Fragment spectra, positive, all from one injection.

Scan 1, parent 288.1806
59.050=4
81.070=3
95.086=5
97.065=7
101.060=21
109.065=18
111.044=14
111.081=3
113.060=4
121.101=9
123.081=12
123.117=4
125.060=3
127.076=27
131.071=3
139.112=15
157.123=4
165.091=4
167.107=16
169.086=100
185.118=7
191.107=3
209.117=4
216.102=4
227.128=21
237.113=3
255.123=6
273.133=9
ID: Likely formula C14H22O5 ([M+NH4]+, ion C14H26NO5+). Estimated probability 0.76. Retention 2.4 min.
Assigned peaks: 227.128 C12H19O4+ loss of C2H7NO; 209.117 C12H17O3+ loss of C2H9NO2; 185.118 C10H17O3+; 169.086 C9H13O3+; 167.107 C10H15O2+; 139.112 C9H15O+; 127.076 C7H11O2+; 113.060 C6H9O2+; 111.044 C6H7O2+; 109.065 C7H9O+; 101.060 C5H9O2+; 97.065 C6H9O+; 95.086 C7H11+

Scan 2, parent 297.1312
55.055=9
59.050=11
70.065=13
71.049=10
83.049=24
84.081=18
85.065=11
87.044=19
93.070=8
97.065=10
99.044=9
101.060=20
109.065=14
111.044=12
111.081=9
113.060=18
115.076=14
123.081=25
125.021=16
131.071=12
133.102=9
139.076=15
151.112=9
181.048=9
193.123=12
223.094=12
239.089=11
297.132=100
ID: Fragments with one fitting formula: 151.112 C10H15O+, 139.076 C8H11O2+, 133.102 C10H13+, 131.071 C6H11O3+, 115.076 C6H11O2+, 113.060 C6H9O2+, 111.081 C7H11O+, 111.044 C6H7O2+, 109.065 C7H9O+, 101.060 C5H9O2+, 99.044 C5H7O2+, 97.065 C6H9O+, 93.070 C7H9+, 87.044 C4H7O2+, 85.065 C5H9O+, 84.081 C5H10N+, 83.049 C5H7O+, 71.049 C4H7O+, 70.065 C4H8N+, 59.050 C3H7O+, 55.055 C4H7+. Commonly read as 84.081 (lysine or pipecolate immonium), 70.065 (proline immonium), though other structures fit. Retention 2.4 min.

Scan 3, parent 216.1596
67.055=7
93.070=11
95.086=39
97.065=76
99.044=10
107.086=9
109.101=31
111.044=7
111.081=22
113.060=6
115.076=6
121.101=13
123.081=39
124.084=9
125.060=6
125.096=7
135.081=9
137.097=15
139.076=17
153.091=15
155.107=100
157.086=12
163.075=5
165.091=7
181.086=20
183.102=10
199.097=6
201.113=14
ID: Likely formula C11H18O3 ([M+NH4]+, ion C11H22NO3+). Estimated probability 0.86. Retention 2.4 min.
Assigned peaks: 157.086 C8H13O3+ loss of C3H9N; 155.107 C9H15O2+ loss of C2H7NO; 153.091 C9H13O2+ loss of C2H9NO; 139.076 C8H11O2+ loss of C3H11NO; 135.081 C9H11O+ loss of C2H11NO2; 125.096 C8H13O+ loss of C3H9NO2; 115.076 C6H11O2+; 113.060 C6H9O2+; 111.081 C7H11O+; 111.044 C6H7O2+; 109.101 C8H13+; 107.086 C8H11+; 99.044 C5H7O2+; 97.065 C6H9O+; 95.086 C7H11+; 93.070 C7H9+; 67.055 C5H7+

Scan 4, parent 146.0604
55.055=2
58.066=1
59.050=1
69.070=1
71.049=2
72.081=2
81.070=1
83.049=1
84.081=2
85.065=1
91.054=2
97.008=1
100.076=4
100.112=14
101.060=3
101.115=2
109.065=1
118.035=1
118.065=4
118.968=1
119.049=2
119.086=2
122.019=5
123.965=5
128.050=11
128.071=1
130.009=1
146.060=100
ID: Composition C9H8NO+; not identified further. This scan alone may not settle the call. Retention 2.4 min.

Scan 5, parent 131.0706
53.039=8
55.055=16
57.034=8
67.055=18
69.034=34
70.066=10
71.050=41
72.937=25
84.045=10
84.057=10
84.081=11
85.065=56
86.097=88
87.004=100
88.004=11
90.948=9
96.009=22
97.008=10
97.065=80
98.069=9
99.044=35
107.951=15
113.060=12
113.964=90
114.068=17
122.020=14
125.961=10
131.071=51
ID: Neutral losses: CH4O to 99.044, CH2O2 to 85.065, C2H4O2 to 71.050, CH2O2 + H2O to 67.055. Fragments with one fitting formula: 113.060 C6H9O2+, 99.044 C5H7O2+, 97.065 C6H9O+, 85.065 C5H9O+, 84.045 C4H6NO+, 71.050 C4H7O+, 70.066 C4H8N+, 69.034 C4H5O+, 67.055 C5H7+, 57.034 C3H5O+, 55.055 C4H7+, 53.039 C4H5+. Retention 2.4 min.

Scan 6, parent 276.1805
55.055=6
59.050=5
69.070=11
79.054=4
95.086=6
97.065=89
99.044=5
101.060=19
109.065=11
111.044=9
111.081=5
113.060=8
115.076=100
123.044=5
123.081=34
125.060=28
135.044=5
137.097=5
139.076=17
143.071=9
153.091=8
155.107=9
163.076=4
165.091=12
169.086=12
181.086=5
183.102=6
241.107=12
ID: Likely formula C13H22O5 ([M+NH4]+, ion C13H26NO5+). Estimated probability 0.86. Retention 2.4 min.
Assigned peaks: 183.102 C10H15O3+ loss of C3H11NO2; 181.086 C10H13O3+ loss of C3H13NO2; 165.091 C10H13O2+; 163.076 C10H11O2+; 155.107 C9H15O2+; 143.071 C7H11O3+; 139.076 C8H11O2+; 135.044 C8H7O2+; 125.060 C7H9O2+; 123.044 C7H7O2+; 115.076 C6H11O2+; 113.060 C6H9O2+; 111.081 C7H11O+; 111.044 C6H7O2+; 109.065 C7H9O+; 101.060 C5H9O2+; 99.044 C5H7O2+; 97.065 C6H9O+; 95.086 C7H11+; 79.054 C6H7+; 69.070 C5H9+; 59.050 C3H7O+; 55.055 C4H7+

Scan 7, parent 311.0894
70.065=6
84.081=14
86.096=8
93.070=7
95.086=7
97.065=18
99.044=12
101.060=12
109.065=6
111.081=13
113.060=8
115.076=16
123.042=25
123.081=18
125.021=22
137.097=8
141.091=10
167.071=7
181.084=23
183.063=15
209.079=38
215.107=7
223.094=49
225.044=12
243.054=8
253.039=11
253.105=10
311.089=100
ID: Fragments with one fitting formula: 141.091 C8H13O2+, 115.076 C6H11O2+, 113.060 C6H9O2+, 111.081 C7H11O+, 109.065 C7H9O+, 101.060 C5H9O2+, 99.044 C5H7O2+, 97.065 C6H9O+, 95.086 C7H11+, 93.070 C7H9+, 86.096 C5H12N+, 84.081 C5H10N+, 70.065 C4H8N+. Commonly read as 86.096 (leucine or isoleucine immonium), 84.081 (lysine or pipecolate immonium), though other structures fit. Retention 2.4 min.

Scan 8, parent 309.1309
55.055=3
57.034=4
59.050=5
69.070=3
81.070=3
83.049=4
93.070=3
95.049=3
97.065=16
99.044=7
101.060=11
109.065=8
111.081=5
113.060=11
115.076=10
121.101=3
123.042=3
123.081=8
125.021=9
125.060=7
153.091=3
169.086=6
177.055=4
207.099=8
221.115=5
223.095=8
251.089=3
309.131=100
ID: Fragments with one fitting formula: 125.060 C7H9O2+, 115.076 C6H11O2+, 113.060 C6H9O2+, 111.081 C7H11O+, 109.065 C7H9O+, 101.060 C5H9O2+, 99.044 C5H7O2+, 97.065 C6H9O+, 95.049 C6H7O+, 93.070 C7H9+, 83.049 C5H7O+, 81.070 C6H9+, 69.070 C5H9+, 59.050 C3H7O+, 57.034 C3H5O+, 55.055 C4H7+. Retention 2.4 min.

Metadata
Source: Mus musculus
Acquired on: Q Exactive
Sample: material: feces
Dataset: Mono-Colonized GF Reporter Mice
